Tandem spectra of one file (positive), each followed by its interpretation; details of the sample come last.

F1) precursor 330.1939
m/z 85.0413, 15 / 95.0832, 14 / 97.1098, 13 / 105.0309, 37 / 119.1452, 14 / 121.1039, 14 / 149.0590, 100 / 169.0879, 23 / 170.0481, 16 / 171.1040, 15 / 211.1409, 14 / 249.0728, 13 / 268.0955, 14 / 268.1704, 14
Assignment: No confident match or formula. Retention time: 2.9 min.

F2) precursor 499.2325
m/z 103.0493, 14 = C3H7N2O2+ / 112.0881, 17 / 117.0519, 15 / 120.0805, 100 = C8H10N+ / 138.9415, 16 / 160.0949, 15 / 164.9248, 14 / 183.0771, 15 = C8H11N2O3+ / 188.0699, 41 = C11H10NO2+ / 205.0986, 14 / 267.1449, 29 = C12H19N4O3+ / 301.0966, 15 = C19H13N2O2+ / 323.1444, 16 = C24H19O+ / 375.7359, 15
Assignment: Ion formula probably C29H31N4O4+. Confidence 0.57. Retention time: 4.0 min.
Ranked candidates for C29H30N4O4 [M+H]+: NC(Cc1ccccc1)C(=O)NC(Cc1ccccc1)NC(=O)C(Cc1c[nH]c2ccccc12)C(=O)O (20%) | NC(Cc1ccccc1)C(=O)NC(Cc1ccccc1)C(=O)NC(Cc1c[nH]c2ccccc12)C(=O)O (15%) | none of these (65%)

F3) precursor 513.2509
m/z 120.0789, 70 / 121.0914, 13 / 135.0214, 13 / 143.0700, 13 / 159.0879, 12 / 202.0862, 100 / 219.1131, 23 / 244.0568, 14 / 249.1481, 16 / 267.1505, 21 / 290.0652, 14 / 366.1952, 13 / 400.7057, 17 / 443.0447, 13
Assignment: Not annotated. Retention time: 4.4 min.

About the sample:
Species named by the depositors: Porites
Instrument: maXis
Method: maXis QTOF
Dataset: Coral Interface Metabolomics
Accession: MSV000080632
